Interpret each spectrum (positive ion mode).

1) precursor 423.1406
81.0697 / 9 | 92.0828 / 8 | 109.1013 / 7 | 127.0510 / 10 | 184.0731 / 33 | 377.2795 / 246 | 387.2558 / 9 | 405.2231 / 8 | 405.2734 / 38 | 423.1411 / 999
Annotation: The ion is C22H24NaO7+. Another ion of the same compound would help confirm this. Eluted at 13.3 min.

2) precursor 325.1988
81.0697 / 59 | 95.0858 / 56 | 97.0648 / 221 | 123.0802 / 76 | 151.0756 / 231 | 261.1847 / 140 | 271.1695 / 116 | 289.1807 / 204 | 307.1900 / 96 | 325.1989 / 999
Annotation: Small ions: 123.0802 C8H11O+, 97.0648 C6H9O+, 95.0858 C7H11+, 81.0697 C6H9+. Eluted at 13.3 min.

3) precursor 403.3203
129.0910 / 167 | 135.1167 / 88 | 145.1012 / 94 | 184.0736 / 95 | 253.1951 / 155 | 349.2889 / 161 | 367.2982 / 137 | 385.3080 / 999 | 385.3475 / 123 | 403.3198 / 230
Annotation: The ion is C26H43O3+. Eluted at 13.7 min.

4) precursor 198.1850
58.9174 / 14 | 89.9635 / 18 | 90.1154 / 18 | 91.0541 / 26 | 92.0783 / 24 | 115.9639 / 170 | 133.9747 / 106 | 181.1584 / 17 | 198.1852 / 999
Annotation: Tentative composition C12H24NO+. Another ion of the same compound would help confirm this. Eluted at 13.8 min.

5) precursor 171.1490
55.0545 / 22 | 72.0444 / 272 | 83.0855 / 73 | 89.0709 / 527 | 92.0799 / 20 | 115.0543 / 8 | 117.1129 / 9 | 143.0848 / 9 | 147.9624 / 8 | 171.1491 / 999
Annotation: C9H19N2O+; most likely C9H18N2O as [M+H]+. No structure assigned. Confidence 0.90. Eluted at 13.5 min.
Candidates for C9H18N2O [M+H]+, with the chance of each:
- 3-Cyclohexyl-1,1-dimethylurea, CN(C)C(=O)NC1CCCCC1 (0.28)
- something else (0.72)
Peak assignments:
- m/z 171.1491 precursor
- m/z 89.0709 C3H9N2O+
- m/z 83.0855 C6H11+
- m/z 72.0444 C3H6NO+
- m/z 55.0545 C4H7+

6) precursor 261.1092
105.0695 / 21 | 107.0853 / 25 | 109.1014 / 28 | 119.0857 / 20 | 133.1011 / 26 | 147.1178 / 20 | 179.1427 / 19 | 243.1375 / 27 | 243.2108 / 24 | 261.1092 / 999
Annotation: Tentative composition C13H18NaO4+. A better scan would help confirm this. Eluted at 13.4 min.

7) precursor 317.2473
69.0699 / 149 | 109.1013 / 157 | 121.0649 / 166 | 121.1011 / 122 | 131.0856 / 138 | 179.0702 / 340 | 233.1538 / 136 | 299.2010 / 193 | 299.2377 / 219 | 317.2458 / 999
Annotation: The ion is C21H33O2+. Confidence 0.99. Eluted at 13.8 min.
Peak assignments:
- m/z 317.2458 precursor
- m/z 299.2377 C21H31O+
- m/z 233.1538 C15H21O2+
- m/z 131.0856 C10H11+
- m/z 121.1011 C9H13+
- m/z 121.0649 C8H9O+
- m/z 109.1013 C8H13+
- m/z 69.0699 C5H9+

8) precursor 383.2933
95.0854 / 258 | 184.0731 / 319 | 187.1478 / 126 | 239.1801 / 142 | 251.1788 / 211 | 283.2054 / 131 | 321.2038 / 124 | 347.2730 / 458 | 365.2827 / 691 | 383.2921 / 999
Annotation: Precursor loses H2O to 365.2827, 2 H2O to 347.2730. Small ions: 95.0854 C7H11+. Eluted at 13.4 min.

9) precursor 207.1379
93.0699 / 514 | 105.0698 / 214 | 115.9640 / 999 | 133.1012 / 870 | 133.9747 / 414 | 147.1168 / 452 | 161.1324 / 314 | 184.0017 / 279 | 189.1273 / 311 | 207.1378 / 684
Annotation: The ion is C13H19O2+. Confidence 1.00. Eluted at 13.7 min.
Peak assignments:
- m/z 207.1378 precursor
- m/z 189.1273 C13H17O+
- m/z 161.1324 C12H17+
- m/z 147.1168 C11H15+
- m/z 133.1012 C10H13+
- m/z 105.0698 C8H9+
- m/z 93.0699 C7H9+

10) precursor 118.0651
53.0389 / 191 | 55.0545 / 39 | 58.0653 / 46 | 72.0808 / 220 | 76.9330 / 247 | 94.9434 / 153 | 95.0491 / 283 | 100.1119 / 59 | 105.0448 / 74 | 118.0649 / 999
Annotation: The ion is C8H8N+. Eluted at 13.3 min.

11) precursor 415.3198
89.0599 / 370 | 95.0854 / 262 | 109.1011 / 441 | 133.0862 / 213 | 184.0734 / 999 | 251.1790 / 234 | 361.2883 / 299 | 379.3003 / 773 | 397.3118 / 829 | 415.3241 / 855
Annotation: Precursor loses 3 H2O to 361.2883. Small ions: 133.0862 C6H13O3+, 109.1011 C8H13+, 95.0854 C7H11+, 89.0599 C4H9O2+. Often a marker: 133.0862 (polyethylene glycol unit), 89.0599 (polyethylene glycol unit); isomers are possible. Eluted at 13.6 min.

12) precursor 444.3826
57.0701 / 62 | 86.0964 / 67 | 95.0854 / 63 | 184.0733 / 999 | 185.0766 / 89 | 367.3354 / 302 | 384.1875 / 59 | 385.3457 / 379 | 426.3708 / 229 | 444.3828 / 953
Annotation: Small ions: 95.0854 C7H11+, 86.0964 C5H12N+, 57.0701 C4H9+. Eluted at 13.8 min.

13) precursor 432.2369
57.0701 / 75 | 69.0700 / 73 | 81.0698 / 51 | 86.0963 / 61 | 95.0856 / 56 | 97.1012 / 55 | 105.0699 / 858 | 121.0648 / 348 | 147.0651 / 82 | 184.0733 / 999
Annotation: Candidate ion formulas, none certain: C24H34NO6+, score 0.52. Under C24H34NO6+: assigned ions: 147.0651 C6H11O4+, 121.0648 C8H9O+, 105.0699 C8H9+, 97.1012 C7H13+, 95.0856 C7H11+, 81.0698 C6H9+, 69.0700 C5H9+, 57.0701 C4H9+. Eluted at 13.6 min.

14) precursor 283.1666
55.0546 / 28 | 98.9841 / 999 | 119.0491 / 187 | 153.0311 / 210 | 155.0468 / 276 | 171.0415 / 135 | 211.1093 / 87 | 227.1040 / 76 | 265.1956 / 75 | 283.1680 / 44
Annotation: Tentative composition C12H28O5P+. Another ion of the same compound would help confirm this. Confidence 0.79. Eluted at 13.7 min.
Peak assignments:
- m/z 283.1680 precursor
- m/z 227.1040 C8H20O5P+
- m/z 211.1093 C8H20O4P+
- m/z 171.0415 C4H12O5P+
- m/z 155.0468 C4H12O4P+
- m/z 153.0311 C4H10O4P+
- m/z 119.0491 C8H7O+
- m/z 98.9841 H4O4P+

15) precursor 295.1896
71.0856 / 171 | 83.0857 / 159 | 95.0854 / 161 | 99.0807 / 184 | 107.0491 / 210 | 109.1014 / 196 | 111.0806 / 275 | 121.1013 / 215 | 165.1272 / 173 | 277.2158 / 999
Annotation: C17H27O4+; most likely C17H26O4 as [M+H]+. No structure assigned. Confidence 0.85. Eluted at 13.7 min.
Candidates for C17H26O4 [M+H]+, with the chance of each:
- 6-Gingerol, CCCCCC(O)CC(=O)CCc1ccc(O)c(OC)c1 (0.15)
- something else (0.85)
Peak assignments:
- m/z 165.1272 C11H17O+
- m/z 121.1013 C9H13+
- m/z 111.0806 C7H11O+
- m/z 109.1014 C8H13+
- m/z 107.0491 C7H7O+
- m/z 99.0807 C6H11O+
- m/z 95.0854 C7H11+
- m/z 83.0857 C6H11+
- m/z 71.0856 C5H11+

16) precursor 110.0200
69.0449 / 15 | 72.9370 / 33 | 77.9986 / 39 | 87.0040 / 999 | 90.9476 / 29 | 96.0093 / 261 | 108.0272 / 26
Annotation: Likely magnesium adduct ion: MgC2H4N3O+. Confidence 0.92. Eluted at 13.8 min.

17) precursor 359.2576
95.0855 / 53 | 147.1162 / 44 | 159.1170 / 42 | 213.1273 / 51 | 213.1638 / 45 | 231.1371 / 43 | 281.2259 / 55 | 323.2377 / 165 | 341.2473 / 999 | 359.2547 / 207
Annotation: [M+H-2H2O]+ of C23H38O5; probably Norcholic acid, CC(CC(=O)O)C1CCC2C3C(O)CC4CC(O)CCC4(C)C3CC(O)C12C or a near isomer. Class: Steroids and steroid derivatives. Confidence 0.71. Eluted at 13.4 min.
Peak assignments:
- m/z 359.2547 precursor
- m/z 341.2473 C23H33O2+
- m/z 323.2377 C23H31O+
- m/z 281.2259 C21H29+
- m/z 231.1371 C15H19O2+
- m/z 213.1638 C16H21+
- m/z 213.1273 C15H17O+
- m/z 159.1170 C12H15+
- m/z 147.1162 C11H15+
- m/z 95.0855 C7H11+

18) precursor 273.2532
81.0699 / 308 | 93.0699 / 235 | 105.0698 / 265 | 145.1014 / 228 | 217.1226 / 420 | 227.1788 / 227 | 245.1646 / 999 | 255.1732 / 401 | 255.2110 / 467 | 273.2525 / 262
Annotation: Unassigned. Eluted at 13.6 min.

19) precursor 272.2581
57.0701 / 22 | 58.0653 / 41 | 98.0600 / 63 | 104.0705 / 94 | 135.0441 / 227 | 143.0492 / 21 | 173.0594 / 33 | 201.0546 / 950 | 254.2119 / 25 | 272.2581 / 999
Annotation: The ion is C16H34NO2+. Eluted at 13.7 min.

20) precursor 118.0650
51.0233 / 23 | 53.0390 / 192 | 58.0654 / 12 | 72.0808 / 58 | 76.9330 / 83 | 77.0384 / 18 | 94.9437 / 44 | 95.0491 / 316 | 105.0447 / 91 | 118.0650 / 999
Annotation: The ion is C8H8N+. Eluted at 13.7 min.

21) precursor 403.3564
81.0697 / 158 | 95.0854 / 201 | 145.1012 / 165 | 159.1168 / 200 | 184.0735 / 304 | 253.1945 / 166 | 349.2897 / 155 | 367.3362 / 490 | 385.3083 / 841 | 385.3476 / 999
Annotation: Precursor loses 2 H2O to 367.3362. Small ions: 159.1168 C12H15+, 145.1012 C11H13+, 95.0854 C7H11+, 81.0697 C6H9+. Eluted at 13.8 min.

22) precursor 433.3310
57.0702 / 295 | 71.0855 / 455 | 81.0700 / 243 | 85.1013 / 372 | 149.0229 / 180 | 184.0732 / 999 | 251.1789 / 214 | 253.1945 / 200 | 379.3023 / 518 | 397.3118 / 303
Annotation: Small ions: 85.1013 C6H13+, 81.0700 C6H9+, 71.0855 C5H11+, 57.0702 C4H9+. Eluted at 13.5 min.

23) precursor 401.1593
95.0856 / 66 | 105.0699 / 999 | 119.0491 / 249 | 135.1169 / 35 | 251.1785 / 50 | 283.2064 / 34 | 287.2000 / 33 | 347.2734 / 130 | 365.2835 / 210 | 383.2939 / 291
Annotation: C22H25O7+; most likely C22H24O7 as [M+H]+. No structure assigned. Confidence 0.71. Eluted at 13.3 min.
Peak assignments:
- m/z 251.1785 C19H23+
- m/z 119.0491 C8H7O+
- m/z 105.0699 C8H9+
- m/z 95.0856 C7H11+

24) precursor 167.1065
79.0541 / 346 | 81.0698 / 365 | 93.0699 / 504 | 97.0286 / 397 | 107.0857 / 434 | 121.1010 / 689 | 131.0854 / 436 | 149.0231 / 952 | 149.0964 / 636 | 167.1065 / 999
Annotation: The ion is C10H15O2+. Confidence 0.98. Eluted at 13.5 min.
Peak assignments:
- m/z 167.1065 precursor
- m/z 149.0964 C10H13O+
- m/z 131.0854 C10H11+
- m/z 121.1010 C9H13+
- m/z 107.0857 C8H11+
- m/z 97.0286 C5H5O2+
- m/z 93.0699 C7H9+
- m/z 81.0698 C6H9+
- m/z 79.0541 C6H7+

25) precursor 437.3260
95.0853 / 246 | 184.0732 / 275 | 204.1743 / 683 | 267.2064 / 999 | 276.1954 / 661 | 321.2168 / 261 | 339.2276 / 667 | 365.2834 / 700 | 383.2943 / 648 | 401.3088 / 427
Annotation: C26H45O5+; most likely C26H44O5 as [M+H]+. No structure assigned. Eluted at 13.4 min.

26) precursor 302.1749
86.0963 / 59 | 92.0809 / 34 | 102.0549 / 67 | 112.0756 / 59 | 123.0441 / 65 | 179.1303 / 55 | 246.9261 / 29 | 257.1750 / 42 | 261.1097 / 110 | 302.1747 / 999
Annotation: Tentative composition C18H24NO3+. Confidence 0.66. Eluted at 13.5 min.
Candidates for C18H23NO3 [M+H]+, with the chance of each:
- O=C(C=CC=CCCc1ccc(O)c(O)c1)N1CCCCC1 (in silico) (0.17)
- something else (0.83)
Peak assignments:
- m/z 302.1747 precursor
- m/z 179.1303 C11H17NO+•
- m/z 123.0441 C7H7O2+
- m/z 112.0756 C6H10NO+
- m/z 102.0549 C4H8NO2+
- m/z 86.0963 C5H12N+

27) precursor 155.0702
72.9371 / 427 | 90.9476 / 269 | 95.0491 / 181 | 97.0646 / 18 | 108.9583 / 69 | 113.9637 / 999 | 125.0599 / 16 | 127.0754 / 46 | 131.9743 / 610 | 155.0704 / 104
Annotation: The ion is C8H11O3+. Much of the strong signal is not assigned to this ion. Eluted at 13.3 min.

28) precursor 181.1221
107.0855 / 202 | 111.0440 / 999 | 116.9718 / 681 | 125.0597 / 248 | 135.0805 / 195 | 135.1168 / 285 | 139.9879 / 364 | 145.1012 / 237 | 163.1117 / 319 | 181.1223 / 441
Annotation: C11H17O2+; most likely C11H16O2 as [M+H]+. No structure assigned. Confidence 0.73. Eluted at 13.7 min.
Candidates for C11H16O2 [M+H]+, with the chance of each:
- Dihydroactinidiolide, CC1(C)CCCC2(C)OC(=O)C=C12 (0.18)
- something else (0.82)
Peak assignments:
- m/z 181.1223 precursor
- m/z 163.1117 C11H15O+
- m/z 145.1012 C11H13+
- m/z 135.1168 C10H15+
- m/z 135.0805 C9H11O+
- m/z 125.0597 C7H9O2+
- m/z 111.0440 C6H7O2+
- m/z 107.0855 C8H11+

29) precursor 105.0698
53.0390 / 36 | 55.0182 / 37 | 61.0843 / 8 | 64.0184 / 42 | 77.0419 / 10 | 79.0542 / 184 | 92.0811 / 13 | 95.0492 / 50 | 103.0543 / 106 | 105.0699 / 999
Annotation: The ion is C8H9+. Eluted at 13.8 min.

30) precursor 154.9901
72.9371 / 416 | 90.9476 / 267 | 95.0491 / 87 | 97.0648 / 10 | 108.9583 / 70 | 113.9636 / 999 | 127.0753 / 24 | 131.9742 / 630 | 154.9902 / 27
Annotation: Likely inorganic or metal-containing ion. Confidence 0.80. Eluted at 13.4 min.

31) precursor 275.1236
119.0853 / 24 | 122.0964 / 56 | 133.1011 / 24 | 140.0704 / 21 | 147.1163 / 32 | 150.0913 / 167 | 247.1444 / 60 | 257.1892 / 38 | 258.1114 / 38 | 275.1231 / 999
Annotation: Small ions: 147.1163 C11H15+, 140.0704 C7H10NO2+, 133.1011 C10H13+, 119.0853 C9H11+. Eluted at 13.3 min.

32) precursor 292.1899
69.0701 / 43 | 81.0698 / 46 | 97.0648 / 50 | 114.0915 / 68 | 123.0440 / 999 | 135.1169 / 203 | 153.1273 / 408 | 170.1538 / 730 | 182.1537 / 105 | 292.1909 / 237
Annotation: Tentatively N-[(3,4-dihydroxyphenyl)methyl]-8-methylnon-6-enamide, CC(C)C=CCCCCC(=O)NCc1ccc(O)c(O)c1 (C17H25NO3, [M+H]+). Confidence 0.61. Eluted at 13.7 min.
Candidates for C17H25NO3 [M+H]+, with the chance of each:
- N-[(3,4-dihydroxyphenyl)methyl]-8-methylnon-6-enamide, CC(C)C=CCCCCC(=O)NCc1ccc(O)c(O)c1 (0.61)
- something else (0.39)
Peak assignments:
- m/z 292.1909 precursor
- m/z 182.1537 C11H20NO+
- m/z 170.1538 C10H20NO+
- m/z 153.1273 C10H17O+
- m/z 135.1169 C10H15+
- m/z 123.0440 C7H7O2+
- m/z 114.0915 C6H12NO+
- m/z 97.0648 C6H9O+
- m/z 81.0698 C6H9+
- m/z 69.0701 C5H9+

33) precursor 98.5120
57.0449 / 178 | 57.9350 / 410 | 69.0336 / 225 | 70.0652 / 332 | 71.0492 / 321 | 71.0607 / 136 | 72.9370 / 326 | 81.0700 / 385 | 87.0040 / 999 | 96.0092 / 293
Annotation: No annotation. Eluted at 13.8 min.

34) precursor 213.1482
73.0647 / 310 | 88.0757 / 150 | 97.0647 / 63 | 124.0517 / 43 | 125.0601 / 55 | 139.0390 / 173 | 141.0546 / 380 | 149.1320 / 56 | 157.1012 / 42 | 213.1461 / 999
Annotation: Precursor loses CH2O2 + H2O to 149.1320. Small ions: 149.1320 C11H17+, 141.0546 C7H9O3+, 125.0601 C7H9O2+, 97.0647 C6H9O+, 73.0647 C4H9O+. Eluted at 13.3 min.

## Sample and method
Organism or sample type: Homo sapiens
Method: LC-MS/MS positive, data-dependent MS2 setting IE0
Treatment: vegan diet
Material: stool
Extract: wet
Project: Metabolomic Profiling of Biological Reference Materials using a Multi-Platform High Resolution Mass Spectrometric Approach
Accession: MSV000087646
